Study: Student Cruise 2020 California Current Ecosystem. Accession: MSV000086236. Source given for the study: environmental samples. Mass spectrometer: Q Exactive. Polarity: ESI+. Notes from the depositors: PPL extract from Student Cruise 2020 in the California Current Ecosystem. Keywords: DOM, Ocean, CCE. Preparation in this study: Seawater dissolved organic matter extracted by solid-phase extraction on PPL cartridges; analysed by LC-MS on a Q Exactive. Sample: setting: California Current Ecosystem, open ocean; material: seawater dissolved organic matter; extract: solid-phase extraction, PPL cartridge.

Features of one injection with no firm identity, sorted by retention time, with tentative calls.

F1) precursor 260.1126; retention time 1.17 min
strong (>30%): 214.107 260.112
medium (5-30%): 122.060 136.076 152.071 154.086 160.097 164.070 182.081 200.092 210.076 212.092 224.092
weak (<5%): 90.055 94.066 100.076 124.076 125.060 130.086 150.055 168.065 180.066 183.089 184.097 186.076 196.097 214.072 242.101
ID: Precursor loses 2 H2O to 224.092, CH2O2 to 214.107, C2H4O2 to 200.092. By mass alone: 168.065 C8H10NO3+, 160.097 C7H14NO3+, 154.086 C8H12NO2+, 152.071 C8H10NO2+, 136.076 C8H10NO+, 130.086 C6H12NO2+, 125.060 C7H9O2+, 124.076 C7H10NO+, 122.060 C7H8NO+, 100.076 C5H10NO+, 94.066 C6H8N+, 90.055 C3H8NO2+. No confident formula. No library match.

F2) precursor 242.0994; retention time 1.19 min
strong (>30%): 242.099 [precursor]
medium (5-30%): 150.091 [C9H12NO+ (loss of H5NaO4)] 201.073 [C7H14NaO5+ (loss of C2H3N)] 224.090 [C9H15NNaO4+ (loss of H2O)] 224.128 224.164
weak (<5%): 84.081 [C5H10N+] 94.066 [C6H8N+] 96.081 [C6H10N+] 98.060 [C5H8NO+] 99.044 [C5H7O2+] 100.076 [C5H10NO+] 108.081 [C7H10N+] 110.060 [C6H8NO+] 112.076 [C6H10NO+] 136.075 [C8H10NO+] 162.054 164.070 164.106 168.138 178.086 182.081 [C9H12NO3+ (loss of H5NaO2)] 182.117 192.100 206.080 206.118 210.075 [C8H13NNaO4+ (loss of CH4O)] 210.110
ID: Ion formula probably C9H17NNaO5+. This scan alone may not settle the call.

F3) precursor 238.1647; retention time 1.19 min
strong (>30%): 83.050 [C5H7O+] 99.044 [C5H7O2+] 111.044 [C6H7O2+] 125.060 [C7H9O2+] 129.055 [C6H9O3+] 141.055 153.055 171.065 178.086 185.080 220.096 220.131
medium (5-30%): 85.029 [C4H5O2+] 87.045 [C4H7O2+] 95.050 [C6H7O+] 97.029 [C5H5O2+] 97.065 [C6H9O+] 113.060 [C6H9O2+] 124.076 [C7H10NO+] 135.011 143.070 [C7H11O3+ (loss of C3H13NO2)] 164.070 164.107 189.076 192.103 203.092 206.081 220.169
ID: Ion formula probably C10H24NO5+. This ion alone may not settle the call.

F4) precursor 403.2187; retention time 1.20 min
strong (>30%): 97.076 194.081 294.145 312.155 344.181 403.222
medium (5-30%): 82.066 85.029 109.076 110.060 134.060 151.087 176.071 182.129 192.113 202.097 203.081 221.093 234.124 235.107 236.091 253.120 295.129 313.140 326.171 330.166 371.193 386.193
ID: Precursor loses NH3 to 386.193, CH4O to 371.193. By mass alone: 151.087 C8H11N2O+, 110.060 C6H8NO+, 109.076 C6H9N2+, 97.076 C5H9N2+, 85.029 C4H5O2+, 82.066 C5H8N+. No confident formula. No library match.

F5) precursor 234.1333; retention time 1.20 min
strong (>30%): 83.050 [C5H7O+] 97.065 [C6H9O+] 99.045 [C5H7O2+] 100.076 [C5H10NO+] 110.060 [C6H8NO+] 111.044 [C6H7O2+] 124.076 [C7H10NO+] 125.060 [C7H9O2+] 128.071 [C6H10NO2+] 142.086 [C7H12NO2+ (loss of C3H8O3)] 152.070 [C8H10NO2+ (loss of C2H10O3)] 166.086 [C9H12NO2+ (loss of CH8O3)] 167.070 [C9H11O3+ (loss of CH9NO2)] 170.081 [C8H12NO3+ (loss of C2H8O2)] 184.097 [C9H14NO3+ (loss of CH6O2)] 202.107 [C9H16NO4+ (loss of CH4O)]
medium (5-30%): 82.066 [C5H8N+] 84.045 [C4H6NO+] 86.061 [C4H8NO+] 96.081 [C6H10N+] 98.060 [C5H8NO+] 101.060 [C5H9O2+] 113.060 [C6H9O2+] 118.086 [C5H12NO2+] 126.055 [C6H8NO2+] 142.050 143.070 [C7H11O3+ (loss of C3H9NO2)] 216.102
ID: Tentatively N-(4-hydroxy-2,5-dimethoxy-6-methyloxan-3-yl)acetamide, COC1OC(C)C(OC)C(O)C1NC(C)=O or a related isomer (C10H19NO5, [M+H]+). Class: Organooxygen compounds.

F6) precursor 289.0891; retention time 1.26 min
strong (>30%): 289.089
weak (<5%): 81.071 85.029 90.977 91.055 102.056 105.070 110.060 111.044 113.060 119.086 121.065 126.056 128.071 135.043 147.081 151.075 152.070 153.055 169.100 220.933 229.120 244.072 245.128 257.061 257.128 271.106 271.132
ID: The ion is C10H18NaO8+. This ion alone may not settle the call.

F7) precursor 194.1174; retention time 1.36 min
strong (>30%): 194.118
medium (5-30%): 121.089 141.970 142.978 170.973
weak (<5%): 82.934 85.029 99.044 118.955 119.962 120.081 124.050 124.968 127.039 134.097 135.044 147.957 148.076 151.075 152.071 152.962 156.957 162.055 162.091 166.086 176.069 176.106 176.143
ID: The ion is C11H16NO2+.

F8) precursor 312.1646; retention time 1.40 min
strong (>30%): 85.029 [C4H5O2+] 97.029 [C5H5O2+] 111.044 [C6H7O2+] 113.060 [C6H9O2+] 115.039 [C5H7O3+] 125.060 [C7H9O2+] 127.039 [C6H7O3+] 139.039 [C7H7O3+] 169.049 [C8H9O4+] 185.044 195.065 [C10H11O4+] 203.106 245.065 248.092 248.129 266.144 267.134 277.110 294.095 294.139 294.171 295.092 295.128
medium (5-30%): 99.044 [C5H7O2+] 133.049 [C5H9O4+] 206.081 253.121 276.158
ID: Ion formula probably C12H26NO8+. This ion alone may not settle the call.

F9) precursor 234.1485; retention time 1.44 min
strong (>30%): 234.149 [precursor]
medium (5-30%): 83.050 [C5H7O+] 99.044 [C5H7O2+] 110.060 [C6H8NO+] 111.044 [C6H7O2+] 125.060 [C7H9O2+] 128.071 [C6H10NO2+] 142.086 [C7H12NO2+ (loss of C7H8)] 170.081 184.097 202.107
weak (<5%): 82.066 [C5H8N+] 84.045 [C4H6NO+] 86.060 [C4H8NO+] 97.065 [C6H9O+] 98.060 [C5H8NO+] 100.076 [C5H10NO+] 101.060 [C5H9O2+] 113.060 [C6H9O2+] 124.076 [C7H10NO+] 140.071 [C7H10NO2+ (loss of C7H10)] 143.070 152.070 [C8H10NO2+ (loss of C6H10)] 155.070 160.098 166.086 [C9H12NO2+ (loss of C5H8)] 216.102 216.122
ID: The ion is C14H20NO2+. This scan alone may not settle the call.

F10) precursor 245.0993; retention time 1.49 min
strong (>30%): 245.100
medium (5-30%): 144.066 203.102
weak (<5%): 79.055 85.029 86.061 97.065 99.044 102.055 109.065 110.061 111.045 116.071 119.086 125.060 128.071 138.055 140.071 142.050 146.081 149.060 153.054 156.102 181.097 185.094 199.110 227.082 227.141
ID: Ion formula probably C9H18NaO6+.

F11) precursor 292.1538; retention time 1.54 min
strong (>30%): 292.155 [precursor]
medium (5-30%): 114.055 [C5H8NO2+] 260.150
weak (<5%): 83.050 [C5H7O+] 95.050 [C6H7O+] 96.081 [C6H10N+] 98.061 [C5H8NO+] 100.076 [C5H10NO+] 111.044 [C6H7O2+] 124.076 [C7H10NO+] 128.070 [C6H10NO2+] 138.091 [C8H12NO+] 139.076 [C8H11O2+] 158.081 [C7H12NO3+] 182.118 [C10H16NO2+] 192.138 [C12H18NO+] 197.093 200.129 [C10H18NO3+ (loss of C6H4O)] 232.098 [C13H14NO3+ (loss of C3H8O)] 239.092 242.139 [C12H20NO4+ (loss of C4H2)] 246.113 [C14H16NO3+ (loss of C2H6O)] 247.097 [C14H15O4+ (loss of C2H7N)] 255.098 274.113 274.147 275.105 285.146
ID: The ion is C16H22NO4+. This scan alone may not settle the call.

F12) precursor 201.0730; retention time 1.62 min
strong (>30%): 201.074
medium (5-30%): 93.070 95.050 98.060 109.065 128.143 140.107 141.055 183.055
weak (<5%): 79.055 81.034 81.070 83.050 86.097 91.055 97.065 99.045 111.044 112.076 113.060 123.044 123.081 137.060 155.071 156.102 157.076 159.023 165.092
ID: By mass alone: 91.055 C7H7+. No confident formula. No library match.

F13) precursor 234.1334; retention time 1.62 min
strong (>30%): 83.050 [C5H7O+] 99.044 [C5H7O2+] 110.060 [C6H8NO+] 111.044 [C6H7O2+] 125.060 [C7H9O2+] 128.071 [C6H10NO2+] 142.086 [C7H12NO2+ (loss of C3H8O3)] 152.070 [C8H10NO2+ (loss of C2H10O3)] 160.097 [C7H14NO3+ (loss of C3H6O2)] 170.081 [C8H12NO3+ (loss of C2H8O2)] 184.097 [C9H14NO3+ (loss of CH6O2)] 202.107 [C9H16NO4+ (loss of CH4O)]
medium (5-30%): 82.066 [C5H8N+] 95.050 [C6H7O+] 97.065 [C6H9O+] 98.060 [C5H8NO+] 100.076 [C5H10NO+] 101.060 [C5H9O2+] 113.060 [C6H9O2+] 116.071 [C5H10NO2+] 124.076 [C7H10NO+] 139.039 [C7H7O3+ (loss of C3H13NO2)] 140.071 [C7H10NO2+ (loss of C3H10O3)] 143.070 [C7H11O3+ (loss of C3H9NO2)] 146.117 [C7H16NO2+ (loss of C3H4O3)] 176.107 188.107 216.102
ID: Tentatively N-(4-hydroxy-2,5-dimethoxy-6-methyloxan-3-yl)acetamide, COC1OC(C)C(OC)C(O)C1NC(C)=O or a related isomer (C10H19NO5, [M+H]+). Class: Organooxygen compounds.

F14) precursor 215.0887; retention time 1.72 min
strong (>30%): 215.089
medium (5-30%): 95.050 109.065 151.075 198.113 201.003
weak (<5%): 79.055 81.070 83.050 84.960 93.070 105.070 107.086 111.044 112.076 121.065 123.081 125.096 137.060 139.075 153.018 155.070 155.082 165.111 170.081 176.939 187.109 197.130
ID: Ion formula probably C8H16NaO5+. This scan alone may not settle the call.

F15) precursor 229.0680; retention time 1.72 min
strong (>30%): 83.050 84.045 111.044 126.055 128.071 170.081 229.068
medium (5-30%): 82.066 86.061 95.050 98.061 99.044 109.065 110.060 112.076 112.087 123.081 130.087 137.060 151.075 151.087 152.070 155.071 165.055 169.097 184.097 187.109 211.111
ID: Ion formula probably C8H14NaO6+. This ion alone may not settle the call.

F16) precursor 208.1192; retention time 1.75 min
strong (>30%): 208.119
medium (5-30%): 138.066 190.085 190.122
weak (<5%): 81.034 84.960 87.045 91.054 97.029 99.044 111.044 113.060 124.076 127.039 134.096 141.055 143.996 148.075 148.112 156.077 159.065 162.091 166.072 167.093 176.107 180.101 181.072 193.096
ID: Ion formula probably C9H14N5O+. This spectrum alone may not be enough to confirm it.

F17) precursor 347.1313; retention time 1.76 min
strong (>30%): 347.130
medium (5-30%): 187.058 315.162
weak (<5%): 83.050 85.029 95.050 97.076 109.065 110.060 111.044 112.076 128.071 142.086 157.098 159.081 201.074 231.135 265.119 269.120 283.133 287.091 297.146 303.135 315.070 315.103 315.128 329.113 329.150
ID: Precursor loses C6H10O4 to 201.074. By mass alone: 142.086 C7H12NO2+, 128.071 C6H10NO2+, 112.076 C6H10NO+, 111.044 C6H7O2+, 110.060 C6H8NO+, 109.065 C7H9O+, 97.076 C5H9N2+, 95.050 C6H7O+, 85.029 C4H5O2+, 83.050 C5H7O+. No confident formula. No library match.

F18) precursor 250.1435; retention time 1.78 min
strong (>30%): 250.144 [precursor]
medium (5-30%): 98.061 [C5H8NO+] 126.055 [C6H8NO2+] 140.071 [C7H10NO2+] 141.054 [C7H9O3+] 158.081 [C7H12NO3+ (loss of C7H8)] 182.081 [C9H12NO3+ (loss of C5H8)] 200.092 218.101 232.134 [C14H18NO2+ (loss of H2O)]
weak (<5%): 84.045 [C4H6NO+] 108.045 [C6H6NO+] 109.029 [C6H5O2+] 111.044 [C6H7O2+] 112.076 [C6H10NO+] 128.071 [C6H10NO2+] 130.086 [C6H12NO2+] 138.055 [C7H8NO2+] 144.065 [C6H10NO3+] 154.086 [C8H12NO2+ (loss of C6H8O)] 176.107 [C11H14NO+ (loss of C3H6O2)] 188.126 190.087 [C11H12NO2+ (loss of C3H8O)] 190.123 [C12H16NO+ (loss of C2H4O2)] 200.071 204.102 [C12H14NO2+ (loss of C2H6O)] 206.117 [C12H16NO2+ (loss of C2H4O)] 232.096
ID: The ion is C14H20NO3+.

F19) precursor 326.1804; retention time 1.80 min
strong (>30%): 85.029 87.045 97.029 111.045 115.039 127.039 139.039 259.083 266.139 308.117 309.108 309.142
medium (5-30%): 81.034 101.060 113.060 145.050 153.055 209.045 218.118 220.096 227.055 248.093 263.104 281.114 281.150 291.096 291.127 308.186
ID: By mass alone: 153.055 C8H9O3+, 139.039 C7H7O3+, 127.039 C6H7O3+, 115.039 C5H7O3+, 113.060 C6H9O2+, 111.045 C6H7O2+, 101.060 C5H9O2+, 97.029 C5H5O2+, 87.045 C4H7O2+, 85.029 C4H5O2+, 81.034 C5H5O+. No confident formula. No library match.
